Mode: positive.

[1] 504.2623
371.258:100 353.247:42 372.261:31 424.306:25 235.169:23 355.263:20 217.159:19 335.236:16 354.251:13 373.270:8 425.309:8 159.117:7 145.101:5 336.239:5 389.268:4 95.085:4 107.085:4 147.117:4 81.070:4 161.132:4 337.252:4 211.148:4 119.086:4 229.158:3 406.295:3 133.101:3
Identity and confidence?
Ion formula probably C24H42NO8S+. Retention time: 224 s.

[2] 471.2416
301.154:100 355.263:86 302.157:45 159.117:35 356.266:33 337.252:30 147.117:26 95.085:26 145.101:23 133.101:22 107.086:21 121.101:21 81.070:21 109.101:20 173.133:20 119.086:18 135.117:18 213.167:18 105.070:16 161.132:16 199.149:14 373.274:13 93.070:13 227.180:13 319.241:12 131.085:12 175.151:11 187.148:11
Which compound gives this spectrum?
Low-mass fragments fit 173.133 C13H17+, 161.132 C12H17+, 159.117 C12H15+, 147.117 C11H15+, 145.101 C11H13+, 135.117 C10H15+, 133.101 C10H13+, 131.085 C10H11+, 121.101 C9H13+, 119.086 C9H11+, 109.101 C8H13+, 107.086 C8H11+, 105.070 C8H9+, 95.085 C7H11+, 93.070 C7H9+, 81.070 C6H9+. Retention time: 224 s.

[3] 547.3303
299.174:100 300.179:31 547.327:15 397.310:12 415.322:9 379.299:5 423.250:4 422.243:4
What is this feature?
C32H43N4O4+; most likely C32H42N4O4 as [M+H]+. No structure assigned. This scan alone may not settle the call. Retention time: 225 s.
Peaks: 547.327 C32H43N4O4+ (precursor) | 422.243 C25H32N3O3+ | 379.299 C27H39O+ | 299.174 C18H23N2O2+

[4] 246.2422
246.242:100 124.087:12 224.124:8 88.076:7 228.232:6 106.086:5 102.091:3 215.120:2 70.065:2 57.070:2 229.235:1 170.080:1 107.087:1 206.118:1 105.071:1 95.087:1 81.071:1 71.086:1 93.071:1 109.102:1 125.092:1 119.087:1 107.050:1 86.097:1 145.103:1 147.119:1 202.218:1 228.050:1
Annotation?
Ion formula C14H32NO2+; adduct and structure open. Class: Fatty Acyls. Retention time: 225 s.
Peaks: 246.242 C14H32NO2+ (precursor) | 228.232 C14H30NO+ | 109.102 C8H13+ | 95.087 C7H11+ | 93.071 C7H9+ | 81.071 C6H9+ | 71.086 C5H11+ | 57.070 C4H9+

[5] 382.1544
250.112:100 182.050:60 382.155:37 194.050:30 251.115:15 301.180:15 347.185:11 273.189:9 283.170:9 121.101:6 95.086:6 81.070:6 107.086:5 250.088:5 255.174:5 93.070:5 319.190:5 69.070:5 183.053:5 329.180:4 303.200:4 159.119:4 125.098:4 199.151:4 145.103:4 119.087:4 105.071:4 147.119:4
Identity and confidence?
Likely CSc1nc(NCC=C(C)C)c2ncn(C3OC(CO)C(O)C3O)c2n1 (C16H23N5O4S, [M+H]+). Class: Purine nucleosides. Retention time: 226 s.
Candidates for C16H23N5O4S [M+H]+, with the chance of each: CSc1nc(NCC=C(C)C)c2ncn(C3OC(CO)C(O)C3O)c2n1, p=71% | other, p=29%
Peaks: 382.155 C16H24N5O4S+ (precursor) | 250.112 C11H16N5S+ (piece *n1cnc2c(NCC=C(C)C)nc(SC)nc21) | 182.050 C6H8N5S+ | 159.119 C9H19S+ | 121.101 C9H13+ | 107.086 C8H11+ | 95.086 C7H11+ | 93.070 C7H9+ | 81.070 C6H9+ | 69.070 C5H9+ (piece *CC=C(C)C)

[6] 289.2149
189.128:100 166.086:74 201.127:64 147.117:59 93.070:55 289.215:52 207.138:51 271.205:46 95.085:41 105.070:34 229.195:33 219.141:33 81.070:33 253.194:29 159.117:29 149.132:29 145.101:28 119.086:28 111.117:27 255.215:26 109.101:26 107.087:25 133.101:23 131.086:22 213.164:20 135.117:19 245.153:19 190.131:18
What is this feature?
Ion formula C19H29O2+; adduct and structure open. This scan alone may not settle the call. Retention time: 226 s.
Peaks: 289.215 C19H29O2+ (precursor) | 271.205 C19H27O+ | 253.194 C19H25+ | 245.153 C16H21O2+ | 229.195 C17H25+ | 213.164 C16H21+ | 207.138 C13H19O2+ | 201.127 C14H17O+ | 189.128 C13H17O+ | 159.117 C12H15+ | 149.132 C11H17+ | 147.117 C11H15+ | 145.101 C11H13+ | 135.117 C10H15+ | 133.101 C10H13+ | 131.086 C10H11+ | 119.086 C9H11+ | 111.117 C8H15+ | 109.101 C8H13+ | 107.087 C8H11+ | 105.070 C8H9+ | 95.085 C7H11+ | 93.070 C7H9+ | 81.070 C6H9+

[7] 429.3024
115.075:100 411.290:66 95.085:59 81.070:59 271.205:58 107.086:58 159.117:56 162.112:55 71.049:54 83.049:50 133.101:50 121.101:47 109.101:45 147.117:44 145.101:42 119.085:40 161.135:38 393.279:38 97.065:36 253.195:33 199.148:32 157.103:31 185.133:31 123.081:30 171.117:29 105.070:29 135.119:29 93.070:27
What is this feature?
Low-mass fragments fit 171.117 C13H15+, 159.117 C12H15+, 147.117 C11H15+, 145.101 C11H13+, 133.101 C10H13+, 121.101 C9H13+, 119.085 C9H11+, 109.101 C8H13+, 107.086 C8H11+, 105.070 C8H9+, 95.085 C7H11+, 93.070 C7H9+, 81.070 C6H9+. Retention time: 226 s.

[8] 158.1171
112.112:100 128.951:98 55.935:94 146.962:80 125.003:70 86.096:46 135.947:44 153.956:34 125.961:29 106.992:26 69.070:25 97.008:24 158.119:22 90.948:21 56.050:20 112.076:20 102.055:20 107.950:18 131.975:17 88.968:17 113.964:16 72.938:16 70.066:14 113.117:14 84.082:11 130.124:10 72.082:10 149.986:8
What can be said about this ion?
C8H16NO2+; most likely C8H15NO2 as [M+H]+. No structure assigned. Some main peaks are unassigned, so the spectrum may be mixed. Retention time: 227 s.

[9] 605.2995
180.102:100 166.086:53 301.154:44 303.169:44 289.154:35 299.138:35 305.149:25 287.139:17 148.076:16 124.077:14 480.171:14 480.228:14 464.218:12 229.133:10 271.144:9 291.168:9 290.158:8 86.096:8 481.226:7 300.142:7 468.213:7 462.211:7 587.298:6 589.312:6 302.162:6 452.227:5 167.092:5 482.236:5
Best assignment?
C33H41N4O7+; most likely C33H40N4O7 as [M+H]+. No structure assigned. This scan alone may not settle the call. Retention time: 227 s.
Peaks: 482.236 C31H32NO4+ | 480.228 C30H30N3O3+ | 468.213 C25H30N3O6+ | 464.218 C26H30N3O5+ | 305.149 C16H21N2O4+ | 303.169 C17H23N2O3+ | 301.154 C17H21N2O3+ | 299.138 C17H19N2O3+ | 289.154 C16H21N2O3+ | 287.139 C16H19N2O3+ | 271.144 C16H19N2O2+ | 229.133 C14H17N2O+ | 180.102 C10H14NO2+ | 166.086 C9H12NO2+ | 148.076 C9H10NO+ | 86.096 C5H12N+

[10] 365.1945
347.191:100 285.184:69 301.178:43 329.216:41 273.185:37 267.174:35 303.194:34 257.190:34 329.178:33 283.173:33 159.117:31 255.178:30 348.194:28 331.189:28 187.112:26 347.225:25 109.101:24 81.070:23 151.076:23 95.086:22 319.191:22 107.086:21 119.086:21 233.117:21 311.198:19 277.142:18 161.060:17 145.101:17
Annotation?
C20H29O6+; most likely C20H28O6 as [M+H]+. No structure assigned. Retention time: 228 s.
Peaks: 319.191 C19H27O4+ | 303.194 C19H27O3+ | 301.178 C19H25O3+ | 285.184 C19H25O2+ | 277.142 C16H21O4+ | 273.185 C18H25O2+ | 267.174 C19H23O+ | 257.190 C18H25O+ | 233.117 C14H17O3+ | 187.112 C13H15O+ | 161.060 C10H9O2+ | 159.117 C12H15+ | 151.076 C9H11O2+ | 145.101 C11H13+ | 119.086 C9H11+ | 109.101 C8H13+ | 107.086 C8H11+ | 95.086 C7H11+ | 81.070 C6H9+

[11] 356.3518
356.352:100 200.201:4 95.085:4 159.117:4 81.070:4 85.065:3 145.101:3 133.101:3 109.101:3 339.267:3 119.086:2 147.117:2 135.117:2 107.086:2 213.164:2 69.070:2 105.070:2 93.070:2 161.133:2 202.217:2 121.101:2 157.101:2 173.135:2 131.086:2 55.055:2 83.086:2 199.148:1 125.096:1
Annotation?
Ion formula probably C22H46NO2+. This scan alone may not settle the call. Retention time: 228 s.
Peaks: 356.352 C22H46NO2+ (precursor) | 202.217 C12H28NO+ | 200.201 C12H26NO+ | 161.133 C12H17+ | 147.117 C11H15+ | 135.117 C10H15+ | 133.101 C10H13+ | 125.096 C8H13O+ | 121.101 C9H13+ | 119.086 C9H11+ | 109.101 C8H13+ | 107.086 C8H11+ | 105.070 C8H9+ | 95.085 C7H11+ | 93.070 C7H9+ | 85.065 C5H9O+ | 83.086 C6H11+ | 81.070 C6H9+ | 69.070 C5H9+ | 55.055 C4H7+

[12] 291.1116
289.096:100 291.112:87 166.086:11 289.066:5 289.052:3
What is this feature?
Tentative formulas, best first: C10H19N4O4S+ 0.08. Retention time: 231 s.

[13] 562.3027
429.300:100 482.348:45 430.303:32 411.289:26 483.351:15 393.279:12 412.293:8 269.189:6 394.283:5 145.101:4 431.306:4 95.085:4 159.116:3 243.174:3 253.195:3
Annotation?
Ion formula probably C27H48NO9S+. This scan alone may not settle the call. Retention time: 232 s.

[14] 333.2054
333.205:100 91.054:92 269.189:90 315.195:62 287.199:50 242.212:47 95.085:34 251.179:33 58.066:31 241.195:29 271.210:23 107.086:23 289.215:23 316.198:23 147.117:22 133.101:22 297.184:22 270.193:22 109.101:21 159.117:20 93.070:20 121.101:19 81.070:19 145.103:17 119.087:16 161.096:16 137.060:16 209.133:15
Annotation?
C20H29O4+; most likely C20H28O4 as [M+H]+. No structure assigned. Retention time: 232 s.
Peaks: 333.205 C20H29O4+ (precursor) | 315.195 C20H27O3+ | 297.184 C20H25O2+ | 289.215 C19H29O2+ | 287.199 C19H27O2+ | 269.189 C19H25O+ | 251.179 C19H23+ | 241.195 C18H25+ | 161.096 C11H13O+ | 159.117 C12H15+ | 147.117 C11H15+ | 137.060 C8H9O2+ | 133.101 C10H13+ | 121.101 C9H13+ | 109.101 C8H13+ | 107.086 C8H11+ | 95.085 C7H11+ | 93.070 C7H9+ | 91.054 C7H7+ | 81.070 C6H9+

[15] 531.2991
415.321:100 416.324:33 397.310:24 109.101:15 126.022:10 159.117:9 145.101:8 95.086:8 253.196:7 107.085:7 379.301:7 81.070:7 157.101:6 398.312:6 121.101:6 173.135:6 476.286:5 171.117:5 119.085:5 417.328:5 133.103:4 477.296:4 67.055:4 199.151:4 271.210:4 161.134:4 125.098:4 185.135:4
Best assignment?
Ion formula probably C27H47O8S+. This ion alone may not settle the call. Retention time: 232 s.

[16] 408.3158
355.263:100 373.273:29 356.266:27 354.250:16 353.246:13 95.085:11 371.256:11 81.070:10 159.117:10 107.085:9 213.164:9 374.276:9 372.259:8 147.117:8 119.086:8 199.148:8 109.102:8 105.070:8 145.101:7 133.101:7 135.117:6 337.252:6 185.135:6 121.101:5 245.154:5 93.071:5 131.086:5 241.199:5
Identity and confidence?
Low-mass fragments fit 159.117 C12H15+, 147.117 C11H15+, 145.101 C11H13+, 135.117 C10H15+, 133.101 C10H13+, 131.086 C10H11+, 121.101 C9H13+, 119.086 C9H11+, 107.085 C8H11+, 105.070 C8H9+, 95.085 C7H11+, 93.071 C7H9+, 81.070 C6H9+. Retention time: 233 s.

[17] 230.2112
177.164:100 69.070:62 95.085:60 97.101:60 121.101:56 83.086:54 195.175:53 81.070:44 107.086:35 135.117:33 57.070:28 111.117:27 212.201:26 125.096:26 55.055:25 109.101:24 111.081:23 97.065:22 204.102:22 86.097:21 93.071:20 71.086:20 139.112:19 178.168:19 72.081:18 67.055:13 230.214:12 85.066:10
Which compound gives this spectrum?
C13H28NO2+; most likely C13H27NO2 as [M+H]+. No structure assigned. Retention time: 233 s.
Candidates for C13H27NO2 [M+H]+, with the chance of each: NC(=O)CCCCCCCCCCCCO (in silico), p=7% | 13-amino-tridecanoic acid, NCCCCCCCCCCCCC(=O)O, p=5% | 12-aminotridecanoic acid, CC(N)CCCCCCCCCCC(=O)O, p=5% | other, p=83%
Peaks: 230.214 C13H28NO2+ (precursor) | 212.201 C13H26NO+ | 195.175 C13H23O+ | 177.164 C13H21+ | 135.117 C10H15+ | 125.096 C8H13O+ | 121.101 C9H13+ | 111.117 C8H15+ | 111.081 C7H11O+ | 109.101 C8H13+ | 107.086 C8H11+ | 97.101 C7H13+ | 97.065 C6H9O+ | 95.085 C7H11+ | 93.071 C7H9+ | 86.097 C5H12N+ | 85.066 C5H9O+ | 83.086 C6H11+ | 81.070 C6H9+ | 72.081 C4H10N+ | 71.086 C5H11+ | 69.070 C5H9+ | 67.055 C5H7+ | 57.070 C4H9+ | 55.055 C4H7+

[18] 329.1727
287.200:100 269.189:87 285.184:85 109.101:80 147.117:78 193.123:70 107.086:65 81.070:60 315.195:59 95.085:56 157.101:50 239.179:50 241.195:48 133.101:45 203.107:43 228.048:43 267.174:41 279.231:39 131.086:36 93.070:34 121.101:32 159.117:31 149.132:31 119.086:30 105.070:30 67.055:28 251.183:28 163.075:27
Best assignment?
Ion formula C20H25O4+; adduct and structure open. Retention time: 234 s.
Peaks: 285.184 C19H25O2+ | 267.174 C19H23O+ | 241.195 C18H25+ | 239.179 C18H23+ | 203.107 C13H15O2+ | 193.123 C12H17O2+ | 163.075 C10H11O2+ | 159.117 C12H15+ | 157.101 C12H13+ | 149.132 C11H17+ | 147.117 C11H15+ | 133.101 C10H13+ | 131.086 C10H11+ | 121.101 C9H13+ | 119.086 C9H11+ | 109.101 C8H13+ | 107.086 C8H11+ | 105.070 C8H9+ | 95.085 C7H11+ | 93.070 C7H9+ | 81.070 C6H9+ | 67.055 C5H7+

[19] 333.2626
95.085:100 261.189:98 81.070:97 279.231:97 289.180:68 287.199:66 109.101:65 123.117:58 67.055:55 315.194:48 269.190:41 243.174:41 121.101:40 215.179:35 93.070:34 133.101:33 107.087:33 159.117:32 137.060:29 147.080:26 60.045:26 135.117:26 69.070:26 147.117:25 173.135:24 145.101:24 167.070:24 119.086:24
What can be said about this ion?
C18H37O5+; most likely C18H36O5 as [M+H]+. No structure assigned. This scan alone may not settle the call. Retention time: 237 s.
Peaks: 279.231 C18H31O2+ | 215.179 C16H23+ | 159.117 C12H15+ | 147.117 C11H15+ | 147.080 C10H11O+ | 145.101 C11H13+ | 137.060 C8H9O2+ | 135.117 C10H15+ | 133.101 C10H13+ | 123.117 C9H15+ | 121.101 C9H13+ | 119.086 C9H11+ | 109.101 C8H13+ | 107.087 C8H11+ | 95.085 C7H11+ | 93.070 C7H9+ | 81.070 C6H9+ | 69.070 C5H9+ | 67.055 C5H7+

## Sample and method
Organism or sample type: Mus musculus
Instrument: Q-Exactive
Preparation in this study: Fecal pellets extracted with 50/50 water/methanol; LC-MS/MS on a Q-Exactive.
Extract: 50/50 water/methanol
Dose: 8 weeks
Latitude and longitude as deposited: 32.84 N, 117.26 W
Medium: high-fat diet
Setting: In chamber
Treatment: intermittent hypoxia (IHH)
Material: feces
Cage: 1
Time: collection 14
Genotype: LDLR knockout
Title: Mouse Fecal Metabolites
